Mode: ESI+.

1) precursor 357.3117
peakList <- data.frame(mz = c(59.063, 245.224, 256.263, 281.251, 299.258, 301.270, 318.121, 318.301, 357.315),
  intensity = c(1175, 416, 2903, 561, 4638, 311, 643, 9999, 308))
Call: Ion formula probably C20H41N2O3+. Another ion of the same compound would help confirm this. Confidence 0.66. It comes off at 1.1 min.

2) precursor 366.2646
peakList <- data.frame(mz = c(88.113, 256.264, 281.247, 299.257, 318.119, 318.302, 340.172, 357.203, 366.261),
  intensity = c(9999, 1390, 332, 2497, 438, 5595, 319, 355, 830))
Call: Ion formula probably C21H36NO4+. This scan alone may not settle the call. Confidence 0.76. It comes off at 1.1 min.

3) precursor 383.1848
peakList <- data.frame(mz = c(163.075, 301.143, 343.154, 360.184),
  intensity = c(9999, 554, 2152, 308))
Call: Ion formula probably C23H27O5+. This scan alone may not settle the call. Confidence 0.71. It comes off at 0.9 min.

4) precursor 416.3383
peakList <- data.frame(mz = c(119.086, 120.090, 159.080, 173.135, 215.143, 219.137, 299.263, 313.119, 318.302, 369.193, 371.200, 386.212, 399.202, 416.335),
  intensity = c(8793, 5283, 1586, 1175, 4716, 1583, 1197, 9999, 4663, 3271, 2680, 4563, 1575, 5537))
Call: Low-mass fragments fit 119.086 C9H11+. It comes off at 1.1 min.

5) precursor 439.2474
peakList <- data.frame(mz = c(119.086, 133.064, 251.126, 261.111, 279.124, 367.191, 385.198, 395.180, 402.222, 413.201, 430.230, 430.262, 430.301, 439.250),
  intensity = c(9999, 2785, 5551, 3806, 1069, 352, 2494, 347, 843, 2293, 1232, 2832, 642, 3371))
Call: Ranked ion formulas (unconfirmed): C25H36NaO5+ (61% of fragment height). Low-mass fragments fit 119.086 C9H11+. It comes off at 1.0 min.

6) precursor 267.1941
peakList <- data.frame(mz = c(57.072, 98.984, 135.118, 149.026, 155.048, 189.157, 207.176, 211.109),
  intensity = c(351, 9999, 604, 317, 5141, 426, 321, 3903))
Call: Ion formula probably C16H27O3+. The call may need more than this one scan. Much of the strong signal is not assigned to this ion. It comes off at 1.0 min.

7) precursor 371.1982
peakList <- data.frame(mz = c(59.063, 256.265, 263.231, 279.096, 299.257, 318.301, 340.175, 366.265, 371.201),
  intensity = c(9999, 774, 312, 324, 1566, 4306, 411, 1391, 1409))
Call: Ion formula probably C21H27N2O4+. Another ion of the same compound would help confirm this. Much of the strong signal is not assigned to this ion. It comes off at 1.1 min.

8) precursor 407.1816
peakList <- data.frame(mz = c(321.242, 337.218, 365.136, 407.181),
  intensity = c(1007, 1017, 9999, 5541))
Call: Ion formula probably C23H28NaO5+. Another ion of the same compound would help confirm this. Confidence 0.63. It comes off at 1.0 min.

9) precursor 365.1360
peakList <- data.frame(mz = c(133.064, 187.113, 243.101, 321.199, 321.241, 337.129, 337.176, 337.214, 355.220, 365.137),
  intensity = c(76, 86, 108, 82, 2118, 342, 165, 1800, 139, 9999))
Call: Ion formula C20H22NaO5+; adduct and structure open. Another ion of the same compound would help confirm this. It comes off at 1.0 min.

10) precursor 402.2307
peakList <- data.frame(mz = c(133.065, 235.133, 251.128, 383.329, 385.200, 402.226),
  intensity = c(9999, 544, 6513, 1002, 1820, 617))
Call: Ranked ion formulas (unconfirmed): C23H32NO5+ (77% of fragment height). It comes off at 0.9 min.

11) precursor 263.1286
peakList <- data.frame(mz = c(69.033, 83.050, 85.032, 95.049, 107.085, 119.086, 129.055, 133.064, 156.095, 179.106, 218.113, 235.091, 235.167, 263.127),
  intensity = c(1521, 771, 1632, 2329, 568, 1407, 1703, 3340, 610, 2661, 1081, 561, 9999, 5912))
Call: Ion formula probably C15H19O4+. It comes off at 1.1 min.

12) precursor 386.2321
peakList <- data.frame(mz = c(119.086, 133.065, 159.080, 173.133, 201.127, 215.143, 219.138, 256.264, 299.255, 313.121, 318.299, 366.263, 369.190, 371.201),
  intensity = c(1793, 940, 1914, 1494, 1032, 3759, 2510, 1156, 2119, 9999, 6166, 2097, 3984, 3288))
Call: Low-mass fragments fit 173.133 C13H17+, 119.086 C9H11+. It comes off at 1.1 min.

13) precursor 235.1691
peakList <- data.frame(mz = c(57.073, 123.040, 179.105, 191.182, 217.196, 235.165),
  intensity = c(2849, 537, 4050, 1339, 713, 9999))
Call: C15H23O2+; most likely C15H22O2 as [M+H]+. No structure assigned. It comes off at 1.1 min.

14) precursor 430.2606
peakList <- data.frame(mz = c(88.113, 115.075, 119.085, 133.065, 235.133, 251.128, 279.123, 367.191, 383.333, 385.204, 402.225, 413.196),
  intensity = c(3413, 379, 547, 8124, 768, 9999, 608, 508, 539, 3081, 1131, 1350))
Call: Low-mass fragments fit 119.085 C9H11+, 88.113 C5H14N+. It comes off at 1.0 min.

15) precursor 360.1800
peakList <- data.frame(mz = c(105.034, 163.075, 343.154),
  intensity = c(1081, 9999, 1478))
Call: Fragment formulas: 343.154 C20H23O5+, 163.075 C10H11O2+, 105.034 C7H5O+. [M+NH4]+ of C20H22O5; a weak lead is Di(propylene glycol) dibenzoate, CC(COCC(C)OC(=O)c1ccccc1)OC(=O)c1ccccc1 or something close to it. Confidence 0.64. It comes off at 0.9 min.
Candidates for C20H22O5 [M+NH4]+, with the chance of each: 29% Di(propylene glycol) dibenzoate, CC(COCC(C)OC(=O)c1ccccc1)OC(=O)c1ccccc1; 10% 2-(2-benzoyloxypropoxy)propyl benzoate, CC(COC(=O)c1ccccc1)OCC(C)OC(=O)c1ccccc1; 8% 2-(1-benzoyloxypropan-2-yloxy)propyl benzoate, CC(COC(=O)c1ccccc1)OC(C)COC(=O)c1ccccc1; 7% 3-(3-benzoyloxypropoxy)propyl benzoate, O=C(OCCCOCCCOC(=O)c1ccccc1)c1ccccc1; 46% none of these

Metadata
Sample origin: Mus musculus
Material: retinal tissue
Time: 1 year old
Genotype: Abca1/Abcg1 double knockout, cone specific
Project: Metabolomics Workbench ST000682 - GNPS - Retinal tissue knockout to study efflux of cholesterol (AGCA1/G1 double KO - TY and LysM cre) - part II
